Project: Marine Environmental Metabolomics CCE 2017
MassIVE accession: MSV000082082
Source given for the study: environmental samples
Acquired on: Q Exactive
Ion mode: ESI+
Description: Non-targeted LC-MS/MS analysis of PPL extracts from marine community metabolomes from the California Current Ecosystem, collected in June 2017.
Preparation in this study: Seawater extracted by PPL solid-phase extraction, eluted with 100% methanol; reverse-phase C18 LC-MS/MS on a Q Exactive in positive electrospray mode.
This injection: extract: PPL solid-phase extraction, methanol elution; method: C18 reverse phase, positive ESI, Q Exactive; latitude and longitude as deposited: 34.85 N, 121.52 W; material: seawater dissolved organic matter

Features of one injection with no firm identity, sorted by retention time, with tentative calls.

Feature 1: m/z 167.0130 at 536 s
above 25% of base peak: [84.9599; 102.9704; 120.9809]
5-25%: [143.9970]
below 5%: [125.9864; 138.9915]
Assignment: Likely inorganic or metal-containing ion. (p = 0.80)

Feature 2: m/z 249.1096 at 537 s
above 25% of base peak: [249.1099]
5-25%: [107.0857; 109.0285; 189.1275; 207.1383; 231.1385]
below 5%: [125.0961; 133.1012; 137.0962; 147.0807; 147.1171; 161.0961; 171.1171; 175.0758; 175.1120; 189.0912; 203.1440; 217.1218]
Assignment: Low-mass fragments fit 147.1171 C11H15+, 137.0962 C9H13O+, 125.0961 C8H13O+, 109.0285 C6H5O2+, 107.0857 C8H11+. No confident formula. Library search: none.

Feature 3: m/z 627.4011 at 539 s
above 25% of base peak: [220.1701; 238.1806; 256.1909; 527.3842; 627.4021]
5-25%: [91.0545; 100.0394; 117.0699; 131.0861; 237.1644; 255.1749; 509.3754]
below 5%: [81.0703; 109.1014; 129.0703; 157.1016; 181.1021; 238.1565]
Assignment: Low-mass fragments fit 131.0861 C10H11+, 117.0699 C9H9+, 100.0394 C4H6NO2+, 91.0545 C7H7+. No confident formula. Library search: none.

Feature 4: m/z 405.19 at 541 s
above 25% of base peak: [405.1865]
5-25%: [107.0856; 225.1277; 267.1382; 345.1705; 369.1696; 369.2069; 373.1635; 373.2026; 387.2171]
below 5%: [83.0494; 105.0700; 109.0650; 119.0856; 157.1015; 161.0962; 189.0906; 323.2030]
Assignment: Low-mass fragments fit 119.0856 C9H11+, 109.0650 C7H9O+, 107.0856 C8H11+, 105.0700 C8H9+, 83.0494 C5H7O+. No confident formula. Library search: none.

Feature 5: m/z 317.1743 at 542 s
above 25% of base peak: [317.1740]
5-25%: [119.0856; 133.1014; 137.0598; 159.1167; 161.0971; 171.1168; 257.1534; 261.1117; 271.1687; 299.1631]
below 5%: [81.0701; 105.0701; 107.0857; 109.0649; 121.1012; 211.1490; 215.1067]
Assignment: Low-mass fragments fit 171.1168 C13H15+, 159.1167 C12H15+, 121.1012 C9H13+, 119.0856 C9H11+, 109.0649 C7H9O+, 107.0857 C8H11+, 105.0701 C8H9+, 81.0701 C6H9+. No confident formula. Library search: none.

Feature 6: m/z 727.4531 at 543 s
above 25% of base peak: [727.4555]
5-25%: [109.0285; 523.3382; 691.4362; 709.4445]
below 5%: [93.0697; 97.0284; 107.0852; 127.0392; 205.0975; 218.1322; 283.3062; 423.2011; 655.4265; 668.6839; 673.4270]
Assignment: Low-mass fragments fit 127.0392 C6H7O3+, 109.0285 C6H5O2+. No confident formula. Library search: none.

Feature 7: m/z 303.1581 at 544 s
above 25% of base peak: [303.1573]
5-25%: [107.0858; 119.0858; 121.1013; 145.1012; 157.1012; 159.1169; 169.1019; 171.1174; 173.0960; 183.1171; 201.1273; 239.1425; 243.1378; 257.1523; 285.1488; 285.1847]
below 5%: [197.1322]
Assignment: Low-mass fragments fit 171.1174 C13H15+, 169.1019 C13H13+, 159.1169 C12H15+, 121.1013 C9H13+, 119.0858 C9H11+, 107.0858 C8H11+. No confident formula. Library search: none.

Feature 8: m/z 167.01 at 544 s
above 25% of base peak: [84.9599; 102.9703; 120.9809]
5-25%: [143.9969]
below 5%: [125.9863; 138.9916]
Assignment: Likely calcium adduct ion: CaC3H8N2O2Na+. (p = 0.86)

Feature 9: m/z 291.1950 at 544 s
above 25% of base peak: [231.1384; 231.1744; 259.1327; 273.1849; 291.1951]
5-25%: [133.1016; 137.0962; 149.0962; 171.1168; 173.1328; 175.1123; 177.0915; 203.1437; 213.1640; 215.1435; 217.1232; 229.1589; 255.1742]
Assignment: Low-mass fragments fit 173.1328 C13H17+, 171.1168 C13H15+, 149.0962 C10H13O+, 137.0962 C9H13O+. No confident formula. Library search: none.

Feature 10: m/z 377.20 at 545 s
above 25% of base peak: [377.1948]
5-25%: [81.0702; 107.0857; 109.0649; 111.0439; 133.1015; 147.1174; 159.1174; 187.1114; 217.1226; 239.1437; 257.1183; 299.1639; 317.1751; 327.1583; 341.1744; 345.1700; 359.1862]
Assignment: Likely calcium adduct ion: CaC17H36NO3Cl+. (p = 0.51)

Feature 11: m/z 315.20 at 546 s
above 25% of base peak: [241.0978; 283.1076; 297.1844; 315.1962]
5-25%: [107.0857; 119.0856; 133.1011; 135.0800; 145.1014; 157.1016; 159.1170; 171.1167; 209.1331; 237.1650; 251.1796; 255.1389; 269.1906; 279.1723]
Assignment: Low-mass fragments fit 107.0857 C8H11+. No confident formula. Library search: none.

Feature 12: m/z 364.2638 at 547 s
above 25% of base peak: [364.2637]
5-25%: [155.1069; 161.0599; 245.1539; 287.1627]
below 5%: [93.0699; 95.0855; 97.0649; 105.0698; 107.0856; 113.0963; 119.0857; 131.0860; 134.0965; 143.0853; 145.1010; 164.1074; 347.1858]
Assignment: Low-mass fragments fit 164.1074 C10H14NO+, 155.1069 C9H15O2+, 143.0853 C11H11+, 134.0965 C9H12N+, 131.0860 C10H11+, 119.0857 C9H11+, 113.0963 C7H13O+, 107.0856 C8H11+, 105.0698 C8H9+, 97.0649 C6H9O+, 95.0855 C7H11+, 93.0699 C7H9+. No confident formula. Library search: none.

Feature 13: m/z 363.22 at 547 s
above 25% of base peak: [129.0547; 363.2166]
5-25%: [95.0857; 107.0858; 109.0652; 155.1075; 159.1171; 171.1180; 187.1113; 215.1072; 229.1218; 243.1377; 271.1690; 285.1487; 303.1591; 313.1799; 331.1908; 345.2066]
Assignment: Low-mass fragments fit 159.1171 C12H15+, 129.0547 C6H9O3+, 109.0652 C7H9O+, 107.0858 C8H11+, 95.0857 C7H11+. No confident formula. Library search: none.

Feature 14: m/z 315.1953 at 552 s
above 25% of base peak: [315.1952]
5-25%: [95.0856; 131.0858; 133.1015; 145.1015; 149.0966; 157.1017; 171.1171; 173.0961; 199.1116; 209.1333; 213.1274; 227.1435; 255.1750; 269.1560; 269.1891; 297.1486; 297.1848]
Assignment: Low-mass fragments fit 171.1171 C13H15+, 149.0966 C10H13O+, 131.0858 C10H11+, 95.0856 C7H11+. No confident formula. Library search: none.

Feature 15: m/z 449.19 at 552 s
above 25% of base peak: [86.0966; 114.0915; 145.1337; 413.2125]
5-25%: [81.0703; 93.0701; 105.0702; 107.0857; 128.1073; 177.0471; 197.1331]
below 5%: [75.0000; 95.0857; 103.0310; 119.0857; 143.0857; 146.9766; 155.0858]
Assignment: Low-mass fragments fit 145.1337 C7H17N2O+, 128.1073 C7H14NO+, 114.0915 C6H12NO+, 107.0857 C8H11+, 105.0702 C8H9+, 93.0701 C7H9+, 86.0966 C5H12N+, 81.0703 C6H9+. No confident formula. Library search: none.
